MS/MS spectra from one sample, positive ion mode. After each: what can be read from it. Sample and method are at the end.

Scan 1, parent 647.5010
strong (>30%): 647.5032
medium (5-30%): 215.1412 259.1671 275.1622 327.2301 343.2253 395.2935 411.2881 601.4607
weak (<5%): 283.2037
Mass differences fit C2H6O to 601.4607. It comes off at 753 s.

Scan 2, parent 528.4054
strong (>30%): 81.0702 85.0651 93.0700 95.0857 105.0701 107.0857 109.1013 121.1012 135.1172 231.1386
Tentative composition C33H54NO4+. Estimated probability 0.57. It comes off at 754 s.
Peak formulas, by exact mass: m/z 231.1386 C15H19O2+; m/z 135.1172 C10H15+; m/z 121.1012 C9H13+; m/z 109.1013 C8H13+; m/z 107.0857 C8H11+; m/z 105.0701 C8H9+; m/z 95.0857 C7H11+; m/z 93.0700 C7H9+; m/z 85.0651 C5H9O+; m/z 81.0702 C6H9+

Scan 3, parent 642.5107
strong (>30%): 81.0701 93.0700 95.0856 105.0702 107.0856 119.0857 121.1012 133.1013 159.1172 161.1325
Tentative composition C40H68NO5+. Estimated probability 0.65. It comes off at 758 s.
Peak formulas, by exact mass: m/z 161.1325 C12H17+; m/z 159.1172 C12H15+; m/z 133.1013 C10H13+; m/z 121.1012 C9H13+; m/z 119.0857 C9H11+; m/z 107.0856 C8H11+; m/z 105.0702 C8H9+; m/z 95.0856 C7H11+; m/z 93.0700 C7H9+; m/z 81.0701 C6H9+

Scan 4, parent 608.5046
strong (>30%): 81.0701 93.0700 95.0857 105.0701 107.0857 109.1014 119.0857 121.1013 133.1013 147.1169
Tentative composition C40H66NO3+. Estimated probability 0.59. It comes off at 760 s.
Peak formulas, by exact mass: m/z 147.1169 C11H15+; m/z 133.1013 C10H13+; m/z 121.1013 C9H13+; m/z 119.0857 C9H11+; m/z 109.1014 C8H13+; m/z 107.0857 C8H11+; m/z 105.0701 C8H9+; m/z 95.0857 C7H11+; m/z 93.0700 C7H9+; m/z 81.0701 C6H9+

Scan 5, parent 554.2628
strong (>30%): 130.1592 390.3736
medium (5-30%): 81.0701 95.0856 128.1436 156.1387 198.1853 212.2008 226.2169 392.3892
Low-mass fragments fit 156.1387 C9H18NO+, 130.1592 C8H20N+, 128.1436 C8H18N+, 95.0856 C7H11+, 81.0701 C6H9+. It comes off at 779 s.

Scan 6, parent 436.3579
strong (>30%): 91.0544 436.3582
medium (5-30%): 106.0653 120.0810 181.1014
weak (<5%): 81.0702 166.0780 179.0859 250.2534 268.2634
[M+H]+ of C30H45NO; a weak lead is N,N-dibenzylhexadecanamide, CCCCCCCCCCCCCCCC(=O)N(Cc1ccccc1)Cc1ccccc1 or something close to it. Estimated probability 0.51. It comes off at 782 s.
Structure candidates for C30H45NO [M+H]+, most likely first: N,N-dibenzylhexadecanamide, CCCCCCCCCCCCCCCC(=O)N(Cc1ccccc1)Cc1ccccc1, p=0.39; something else, p=0.61
Peak formulas, by exact mass: m/z 436.3582 C30H46NO+ precursor; m/z 181.1014 C14H13+; m/z 120.0810 C8H10N+; m/z 106.0653 C7H8N+; m/z 91.0544 C7H7+

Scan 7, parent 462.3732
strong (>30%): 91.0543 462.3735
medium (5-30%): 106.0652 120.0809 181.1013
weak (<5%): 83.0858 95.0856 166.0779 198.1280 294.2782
A weak lead: FA 18:1 amide of dibenzylamine, C32H47NO, [M+H]+. Estimated probability 0.53. It comes off at 783 s.
Peak formulas, by exact mass: m/z 462.3735 C32H48NO+ precursor; m/z 181.1013 C14H13+; m/z 120.0809 C8H10N+; m/z 106.0652 C7H8N+; m/z 91.0543 C7H7+

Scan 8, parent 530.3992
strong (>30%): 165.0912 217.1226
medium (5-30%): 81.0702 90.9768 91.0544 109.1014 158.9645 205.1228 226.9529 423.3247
Low-mass fragments fit 165.0912 C10H13O2+, 109.1014 C8H13+, 91.0544 C7H7+, 81.0702 C6H9+. Ranked ion formulas (unconfirmed): C36H52NO2+, score 0.34. It comes off at 785 s.

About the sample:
Source given for the study: environmental samples
Instrument: Q Exactive
Sample metadata: extract: solid phase extraction (PPL), methanol; material: dissolved organic matter from seawater (PPL extract); setting: Station M; method: C18 reverse phase, Q Exactive, positive ESI
Dataset: Lab ETNP 2017 and 2018
Keywords: DOM, marine metabolomes
